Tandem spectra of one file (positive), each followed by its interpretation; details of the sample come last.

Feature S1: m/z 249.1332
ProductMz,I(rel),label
239.1176,0.13,
232.1247,0.12,
231.1224,1.00,C11H19O5+ (H2O lost)
215.1278,0.15,
215.0723,0.14,
213.1549,0.18,
213.1128,0.68,C11H17O4+ (2 H2O lost)
206.1281,0.16,
205.1087,0.12,C9H17O5+ (C2H4O lost)
203.1140,0.19,
195.1058,0.13,
195.0196,0.12,
191.0189,0.11,
189.0477,0.12,
188.0933,0.27,
187.1468,0.13,
185.1174,0.31,C10H17O3+ (CH2O2 + H2O lost)
183.0663,0.16,C9H11O4+ (C2H10O2 lost)
177.1201,0.15,
176.1752,0.16,
176.0999,0.16,
175.1247,0.16,
175.0960,0.26,C8H15O4+ (C3H6O2 lost)
168.9863,0.11,
162.0992,0.14,
158.0877,0.11,
157.0876,0.15,C8H13O3+ (C3H8O3 lost)
154.1216,0.14,
140.0826,0.18,
139.0685,0.10,
123.1170,0.24,C9H15+ (C2H6O6 lost)
115.0404,0.10,C5H7O3+ (C6H14O3 lost)
111.0811,0.37,C7H11O+ (C4H10O5 lost)
95.0845,0.18,C7H11+ (C4H10O6 lost)
93.0702,0.18,C7H9+ (C4H12O6 lost)
83.0824,0.13,
Annotation?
Tentatively the lipid MG 8:1;O2 (C11H20O6, [M+H]+). A better scan would help confirm this. (p = 0.50). Retention 2.6 min.

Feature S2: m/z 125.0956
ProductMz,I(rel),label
125.0957,1.00,C8H13O+ precursor
107.0851,0.17,C8H11+ (H2O lost)
97.1003,0.45,C7H13+ (CO lost)
83.0841,0.66,C6H11+ (C2H2O lost)
What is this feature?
Ion C8H13O+, likely [M+H]+ of C8H12O; structure open. Class: Organooxygen compounds. (p = 0.90). Retention 2.7 min.
Candidates for C8H12O [M+H]+, with the chance of each: 3-ethenylhex-5-en-2-one, C=CCC(C=C)C(C)=O: 9% | 6-methylhepta-4,6-dien-2-one, C=C(C)C=CCC(C)=O: 5% | 1-(2,2-dimethyl-3-methylidenecyclopropyl)ethanone, C=C1C(C(C)=O)C1(C)C: 4% | other: 82%

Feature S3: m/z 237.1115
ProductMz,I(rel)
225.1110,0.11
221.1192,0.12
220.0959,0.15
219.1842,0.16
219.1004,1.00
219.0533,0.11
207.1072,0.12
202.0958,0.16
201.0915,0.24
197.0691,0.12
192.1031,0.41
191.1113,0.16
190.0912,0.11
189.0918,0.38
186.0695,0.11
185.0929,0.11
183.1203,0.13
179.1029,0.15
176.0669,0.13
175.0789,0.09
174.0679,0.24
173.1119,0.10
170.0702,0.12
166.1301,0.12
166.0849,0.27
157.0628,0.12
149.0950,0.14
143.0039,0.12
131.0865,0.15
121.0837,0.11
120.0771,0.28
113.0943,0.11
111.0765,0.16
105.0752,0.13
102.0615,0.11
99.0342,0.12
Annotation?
Tentative composition C13H17O4+. Retention 2.8 min.

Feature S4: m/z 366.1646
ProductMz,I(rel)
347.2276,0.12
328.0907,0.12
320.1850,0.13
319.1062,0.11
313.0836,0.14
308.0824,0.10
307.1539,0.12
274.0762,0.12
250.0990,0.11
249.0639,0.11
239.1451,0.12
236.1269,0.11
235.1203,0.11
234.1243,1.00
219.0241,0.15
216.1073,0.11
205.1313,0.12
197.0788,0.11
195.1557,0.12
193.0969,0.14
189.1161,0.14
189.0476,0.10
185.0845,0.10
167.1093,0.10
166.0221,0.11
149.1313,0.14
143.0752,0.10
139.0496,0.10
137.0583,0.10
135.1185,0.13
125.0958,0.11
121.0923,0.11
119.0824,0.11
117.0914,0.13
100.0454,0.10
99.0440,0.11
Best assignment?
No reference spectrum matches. No formula scored well. Neutral losses: C5H8O4 to 234.1243. By mass alone: 135.1185 C10H15+. Retention 2.7 min.

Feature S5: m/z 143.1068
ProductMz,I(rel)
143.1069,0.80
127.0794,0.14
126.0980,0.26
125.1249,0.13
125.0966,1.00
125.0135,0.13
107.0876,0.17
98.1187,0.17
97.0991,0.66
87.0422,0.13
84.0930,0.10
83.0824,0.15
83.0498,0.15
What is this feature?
Ion formula C8H15O2+; adduct and structure open. A better scan would help confirm this. Retention 2.7 min.

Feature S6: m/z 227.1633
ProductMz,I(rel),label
227.1645,0.31,C13H23O3+ precursor
211.0944,0.13,
209.1545,1.00,C13H21O2+ (H2O lost)
208.1356,0.09,
191.1466,0.08,
191.1126,0.11,
181.0494,0.09,
180.1012,0.09,
174.1222,0.09,
173.1277,0.08,
169.1314,0.09,
168.1455,0.09,
167.0735,0.17,
153.0932,0.15,
151.1182,0.08,
150.0718,0.12,
149.1292,0.10,
149.0951,0.10,C10H13O+ (C3H10O2 lost)
149.0546,0.09,
140.0756,0.10,
139.0754,0.09,C8H11O2+ (C5H12O lost)
133.1042,0.09,
128.1143,0.09,
127.1117,0.12,C8H15O+ (C5H8O2 lost)
127.0765,0.17,C7H11O2+ (C6H12O lost)
125.1005,0.09,
124.0890,0.12,
123.1259,0.08,
123.0826,0.20,
109.1010,0.10,C8H13+ (C5H10O3 lost)
109.0635,0.08,C7H9O+ (C6H14O2 lost)
107.0833,0.10,
105.0956,0.09,
105.0676,0.21,
99.0812,0.11,C6H11O+ (C7H12O2 lost)
99.0444,0.09,C5H7O2+ (C8H16O lost)
Identity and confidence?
Tentative composition C13H23O3+. (p = 0.81). Retention 2.8 min.

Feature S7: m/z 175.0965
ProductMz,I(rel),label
175.0968,1.00,C8H15O4+ precursor
159.1159,0.01,
159.0908,0.02,
159.0682,0.01,
158.1227,0.02,
158.0901,0.03,
157.1475,0.01,
157.1275,0.02,
157.0868,0.24,C8H13O3+ (H2O lost)
156.9653,0.01,
154.8988,0.01,
147.0930,0.02,
141.0883,0.02,
141.0600,0.02,
139.0761,0.03,C8H11O2+ (2 H2O lost)
131.1274,0.02,
129.0907,0.03,C7H13O2+ (CH2O2 lost)
114.1024,0.02,
113.0951,0.02,C7H13O+ (CH2O3 lost)
113.0687,0.02,
113.0518,0.02,
112.0820,0.01,
111.1058,0.02,
111.0804,0.13,C7H11O+ (CH2O2 + H2O lost)
111.0282,0.01,
109.0602,0.01,
105.0342,0.02,C7H5O+ (CH10O3 lost)
97.0602,0.01,
96.9876,0.02,
95.1003,0.01,
95.0857,0.02,C7H11+ (CH4O4 lost)
93.0682,0.01,C7H9+ (CH6O4 lost)
83.0841,0.03,C6H11+ (C2H4O4 lost)
Which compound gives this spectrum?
[M+H]+ of C8H14O4; best candidate, uncertain: Suberic acid, O=C(O)CCCCCCC(=O)O. (p = 0.56). Retention 2.7 min.
Candidates for C8H14O4 [M+H]+, with the chance of each: Suberic acid, O=C(O)CCCCCCC(=O)O: 56% | other: 44%

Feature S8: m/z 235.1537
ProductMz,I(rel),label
221.0447,0.03,
219.1273,0.09,
219.0953,0.08,
218.1491,0.23,
217.1427,1.00,C11H21O4+ (H2O lost)
216.8280,0.08,
199.1319,0.05,C11H19O3+ (2 H2O lost)
190.1280,0.11,
179.0681,0.09,
177.1571,0.07,
171.0844,0.07,
163.0716,0.03,
159.1134,0.08,
157.0676,0.06,
145.0760,0.02,
144.1057,0.09,
143.1610,0.08,
143.1069,0.46,C8H15O2+ (C3H8O3 lost)
141.0883,0.09,
139.0801,0.07,
127.0973,0.10,
126.1091,0.05,
126.0935,0.09,
125.1337,0.04,
125.0960,0.41,C8H13O+ (C3H10O4 lost)
125.0602,0.07,C7H9O2+ (C4H14O3 lost)
108.0848,0.09,
107.0862,0.29,C8H11+ (C3H12O5 lost)
107.0460,0.06,
97.1230,0.12,
97.0985,0.26,
83.0515,0.08,
What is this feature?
Ion C11H23O5+, likely [M+H]+ of C11H22O5; structure open. A better scan would help confirm this. (p = 0.82). Retention 2.7 min.

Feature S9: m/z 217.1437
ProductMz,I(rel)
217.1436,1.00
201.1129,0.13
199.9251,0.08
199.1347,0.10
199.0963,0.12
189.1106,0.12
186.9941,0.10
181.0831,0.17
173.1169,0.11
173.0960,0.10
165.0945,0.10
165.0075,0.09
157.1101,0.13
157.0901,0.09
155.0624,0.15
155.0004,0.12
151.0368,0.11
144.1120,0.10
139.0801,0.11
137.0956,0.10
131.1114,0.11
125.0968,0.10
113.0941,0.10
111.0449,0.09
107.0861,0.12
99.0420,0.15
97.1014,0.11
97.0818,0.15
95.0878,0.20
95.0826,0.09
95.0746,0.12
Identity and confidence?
Ion formula C11H21O4+; adduct and structure open. Another ion of the same compound would help confirm this. Much of the strong signal is not assigned to this ion. Retention 2.7 min.

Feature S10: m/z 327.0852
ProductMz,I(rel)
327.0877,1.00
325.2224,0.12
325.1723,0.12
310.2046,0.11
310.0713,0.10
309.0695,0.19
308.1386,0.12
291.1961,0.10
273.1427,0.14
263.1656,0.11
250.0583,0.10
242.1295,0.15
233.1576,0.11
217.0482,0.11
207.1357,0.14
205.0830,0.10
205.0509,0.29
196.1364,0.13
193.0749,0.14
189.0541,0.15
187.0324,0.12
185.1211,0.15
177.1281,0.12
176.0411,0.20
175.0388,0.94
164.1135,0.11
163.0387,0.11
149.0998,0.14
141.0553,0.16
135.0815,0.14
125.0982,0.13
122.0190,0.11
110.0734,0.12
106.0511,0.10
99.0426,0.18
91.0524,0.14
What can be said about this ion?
Tentative composition C18H15O6+. A better scan would help confirm this. Retention 2.7 min.

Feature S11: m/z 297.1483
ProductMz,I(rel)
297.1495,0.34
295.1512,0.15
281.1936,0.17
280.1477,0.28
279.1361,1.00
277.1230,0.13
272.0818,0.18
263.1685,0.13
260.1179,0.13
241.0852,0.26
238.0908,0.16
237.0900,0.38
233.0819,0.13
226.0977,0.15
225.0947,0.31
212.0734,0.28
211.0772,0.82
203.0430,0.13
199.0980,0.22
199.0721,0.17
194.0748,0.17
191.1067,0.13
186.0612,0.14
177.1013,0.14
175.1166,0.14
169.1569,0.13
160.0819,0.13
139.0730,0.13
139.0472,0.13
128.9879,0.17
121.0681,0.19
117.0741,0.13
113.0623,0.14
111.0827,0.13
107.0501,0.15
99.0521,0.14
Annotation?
Tentative composition C19H21O3+. Retention 2.8 min.

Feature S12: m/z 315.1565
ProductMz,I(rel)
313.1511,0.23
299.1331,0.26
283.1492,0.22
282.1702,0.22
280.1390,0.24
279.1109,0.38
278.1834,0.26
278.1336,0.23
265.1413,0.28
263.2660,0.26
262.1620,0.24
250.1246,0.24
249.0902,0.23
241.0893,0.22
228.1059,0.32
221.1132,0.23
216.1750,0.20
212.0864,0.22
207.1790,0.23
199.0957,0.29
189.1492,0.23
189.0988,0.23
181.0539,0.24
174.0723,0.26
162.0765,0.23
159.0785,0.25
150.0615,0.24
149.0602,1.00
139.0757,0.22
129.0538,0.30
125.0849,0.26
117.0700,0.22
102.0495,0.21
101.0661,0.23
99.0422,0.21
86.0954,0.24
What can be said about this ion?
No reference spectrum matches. No formula scored well. By mass alone: 86.0954 C5H12N+. Retention 2.8 min.

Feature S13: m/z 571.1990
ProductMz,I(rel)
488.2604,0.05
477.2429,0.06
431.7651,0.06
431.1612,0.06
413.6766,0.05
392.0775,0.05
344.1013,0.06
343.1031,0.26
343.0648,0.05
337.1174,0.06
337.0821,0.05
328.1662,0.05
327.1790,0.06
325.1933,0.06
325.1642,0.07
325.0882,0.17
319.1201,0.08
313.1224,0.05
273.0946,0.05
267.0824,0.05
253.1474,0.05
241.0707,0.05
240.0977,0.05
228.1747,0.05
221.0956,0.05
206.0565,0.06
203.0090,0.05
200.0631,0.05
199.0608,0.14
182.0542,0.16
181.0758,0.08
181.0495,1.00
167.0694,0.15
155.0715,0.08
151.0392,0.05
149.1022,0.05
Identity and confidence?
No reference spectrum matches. Tentative formulas, best first: C21H35N2O16+, score 0.18. Retention 2.7 min.

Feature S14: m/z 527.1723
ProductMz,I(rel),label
525.2899,0.99,
524.2001,0.25,
346.0788,0.29,
344.0959,0.20,
343.0991,0.20,C15H19O9+ (C9H12O4 lost)
325.1723,0.25,
315.1313,0.22,C11H23O10+
312.1968,0.20,
291.1170,0.24,
289.1204,0.23,C20H17O2+
286.1145,0.21,
284.1636,0.32,
283.1530,0.88,C15H23O5+
283.1146,0.27,
281.1411,0.70,C15H21O5+
270.1706,0.28,
268.1906,0.22,
267.1601,0.86,C15H23O4+
258.0989,0.27,
249.1523,0.22,
243.2031,0.23,
238.1334,0.22,
232.0237,0.22,
225.0663,0.21,
219.1050,0.21,
211.1333,0.22,C12H19O3+
205.1431,0.25,C10H21O4+
185.0848,0.20,
184.1351,0.27,
181.0510,1.00,C9H9O4+
167.0572,0.22,
163.0769,0.21,C10H11O2+
153.0572,0.27,
143.0755,0.28,
135.0793,0.23,C9H11O+
123.0428,0.20,C7H7O2+
Identity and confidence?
Tentative composition C24H31O13+. A better scan would help confirm this. (p = 0.81). Retention 2.8 min.

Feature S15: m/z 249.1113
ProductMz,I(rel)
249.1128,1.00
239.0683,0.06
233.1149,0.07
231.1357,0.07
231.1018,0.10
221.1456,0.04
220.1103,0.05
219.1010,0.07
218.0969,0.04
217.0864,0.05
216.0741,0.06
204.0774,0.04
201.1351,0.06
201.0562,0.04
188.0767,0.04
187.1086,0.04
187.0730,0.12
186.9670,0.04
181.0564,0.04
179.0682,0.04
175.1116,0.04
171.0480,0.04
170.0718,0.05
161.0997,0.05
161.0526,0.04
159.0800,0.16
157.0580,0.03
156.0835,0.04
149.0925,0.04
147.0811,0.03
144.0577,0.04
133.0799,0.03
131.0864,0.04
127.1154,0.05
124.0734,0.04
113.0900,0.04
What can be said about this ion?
Tentative composition C14H17O4+. Retention 2.7 min.

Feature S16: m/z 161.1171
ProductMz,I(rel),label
161.1141,0.14,
159.1032,0.15,
150.0690,0.19,
145.0543,0.08,
144.1324,0.16,
144.1129,0.17,
143.9961,0.13,
143.1073,1.00,C8H15O2+ (H2O lost)
133.0637,0.11,
127.0748,0.15,C7H11O2+ (CH6O lost)
125.0963,0.62,C8H13O+ (2 H2O lost)
124.8598,0.11,
123.0770,0.21,
108.0828,0.06,
107.0839,0.20,C8H11+ (3 H2O lost)
97.1025,0.16,C7H13+ (CH2O2 + H2O lost)
84.9589,0.23,
83.0914,0.12,
83.0605,0.19,
Which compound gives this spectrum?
Ion C8H17O3+, likely [M+H]+ of C8H16O3; structure open. (p = 0.71). Retention 2.7 min.

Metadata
Sample origin: Homo sapiens
Instrument: maXis
Preparation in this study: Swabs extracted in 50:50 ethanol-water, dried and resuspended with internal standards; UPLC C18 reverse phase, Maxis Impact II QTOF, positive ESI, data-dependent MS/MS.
Time: Week 12
Clinical group: healthy
Method: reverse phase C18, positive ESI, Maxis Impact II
Material: skin swab, upper back
Title: Lululemon clothes study
Tags: clothes, beauty
